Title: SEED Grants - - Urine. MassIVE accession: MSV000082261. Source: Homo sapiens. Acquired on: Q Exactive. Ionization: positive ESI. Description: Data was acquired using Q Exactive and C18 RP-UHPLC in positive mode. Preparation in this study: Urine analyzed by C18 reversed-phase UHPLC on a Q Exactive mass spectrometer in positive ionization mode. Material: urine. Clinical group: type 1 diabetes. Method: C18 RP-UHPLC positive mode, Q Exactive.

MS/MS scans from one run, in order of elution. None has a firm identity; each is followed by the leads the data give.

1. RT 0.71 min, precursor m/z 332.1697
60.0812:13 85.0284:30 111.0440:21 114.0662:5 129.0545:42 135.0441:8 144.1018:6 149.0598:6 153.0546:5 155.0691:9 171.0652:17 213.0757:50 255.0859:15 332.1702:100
Likely the lipid CAR 8:2;O3 (C15H25NO7, [M+H]+).
Peaks: 60.0812 C3H10N+; 85.0284 C4H5O2+; 111.0440 C6H7O2+; 129.0545 C6H9O3+; 135.0441 C8H7O2+; 144.1018 C7H14NO2+; 149.0598 C9H9O2+; 153.0546 C8H9O3+; 171.0652 C8H11O4+; 213.0757 C10H13O5+; 255.0859 C12H15O6+ (C3H11NO lost); 332.1702 C15H26NO7+ (precursor)

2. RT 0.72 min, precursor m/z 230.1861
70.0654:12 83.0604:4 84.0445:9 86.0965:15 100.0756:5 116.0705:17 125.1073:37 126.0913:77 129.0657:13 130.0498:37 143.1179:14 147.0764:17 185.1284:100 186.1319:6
Ion formula probably C11H24N3O2+.
Peaks: 70.0654 C4H8N+; 83.0604 C4H7N2+; 84.0445 C4H6NO+; 86.0965 C5H12N+; 100.0756 C5H10NO+; 116.0705 C5H10NO2+; 125.1073 C7H13N2+; 126.0913 C7H12NO+; 129.0657 C5H9N2O2+; 143.1179 C7H15N2O+ (C4H9NO lost); 185.1284 C9H17N2O2+ (C2H7N lost)

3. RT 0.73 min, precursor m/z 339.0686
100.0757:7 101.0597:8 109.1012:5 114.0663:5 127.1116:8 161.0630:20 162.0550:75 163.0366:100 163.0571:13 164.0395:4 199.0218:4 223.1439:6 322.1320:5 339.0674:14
Neutral losses: C6H8O6 to 163.0366. By mass alone: 127.1116 C8H15O+, 109.1012 C8H13+, 101.0597 C5H9O2+, 100.0757 C5H10NO+.

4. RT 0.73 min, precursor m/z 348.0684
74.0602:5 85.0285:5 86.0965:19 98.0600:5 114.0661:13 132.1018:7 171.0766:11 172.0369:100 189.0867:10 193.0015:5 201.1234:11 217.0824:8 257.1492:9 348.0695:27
Ion C14H15NNaO8+, likely [M+Na]+ of C14H15NO8; structure open. Likely class: Organooxygen compounds.
Candidates for C14H15NO8 [M+Na]+, with the chance of each: Dihyroxy-1H-indole glucuronide I, O=C(O)C1OC(Oc2cc3[nH]ccc3cc2O)C(O)C(O)C1O, p=0.08; O=C1Nc2ccccc2C1OC1OC(C(=O)O)C(O)C(O)C1O (in silico), p=0.05; other, p=0.87
Peaks: 74.0602 C3H8NO+; 85.0285 C4H5O2+; 98.0600 C5H8NO+; 172.0369 C8H7NNaO2+; 217.0824 C11H14NaO3+; 348.0695 C14H15NNaO8+ (precursor)

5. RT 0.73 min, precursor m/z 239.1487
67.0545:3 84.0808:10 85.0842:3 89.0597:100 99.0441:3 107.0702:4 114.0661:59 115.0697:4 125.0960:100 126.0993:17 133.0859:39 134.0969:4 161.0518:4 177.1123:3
Tentatively pentaethylene glycol, OCCOCCOCCOCCOCCO or a related isomer (C10H22O6, [M+H]+).
Candidates for C10H22O6 [M+H]+, with the chance of each: pentaethylene glycol, OCCOCCOCCOCCOCCO, p=0.43; other, p=0.57
Peaks: 89.0597 C4H9O2+; 125.0960 C8H13O+; 133.0859 C6H13O3+

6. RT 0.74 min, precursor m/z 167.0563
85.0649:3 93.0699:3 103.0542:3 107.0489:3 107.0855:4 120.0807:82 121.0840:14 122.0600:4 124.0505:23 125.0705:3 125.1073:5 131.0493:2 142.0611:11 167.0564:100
Ion C6H7N4O2+, likely [M+H]+ of C6H6N4O2; structure open.

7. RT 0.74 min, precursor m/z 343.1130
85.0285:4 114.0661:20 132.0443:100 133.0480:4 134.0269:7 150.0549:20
Ion C14H19N2O8+, likely [M+NH4]+ of C14H15NO8; structure open.
Candidates for C14H15NO8 [M+NH4]+, with the chance of each: O=C1Nc2ccccc2C1OC1OC(C(=O)O)C(O)C(O)C1O (in silico), p=0.15; other, p=0.85
Peaks: 132.0443 C8H6NO+; 150.0549 C8H8NO2+

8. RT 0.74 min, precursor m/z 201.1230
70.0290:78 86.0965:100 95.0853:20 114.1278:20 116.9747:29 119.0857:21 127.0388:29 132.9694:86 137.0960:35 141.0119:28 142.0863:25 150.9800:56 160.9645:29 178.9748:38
Ion formula probably C9H17N2O3+.
Peaks: 70.0290 C3H4NO+; 86.0965 C5H12N+; 95.0853 C7H11+; 114.1278 C7H16N+ (C2HNO3 lost); 127.0388 C6H7O3+ (C3H10N2 lost); 142.0863 C7H12NO2+ (C2H5NO lost)
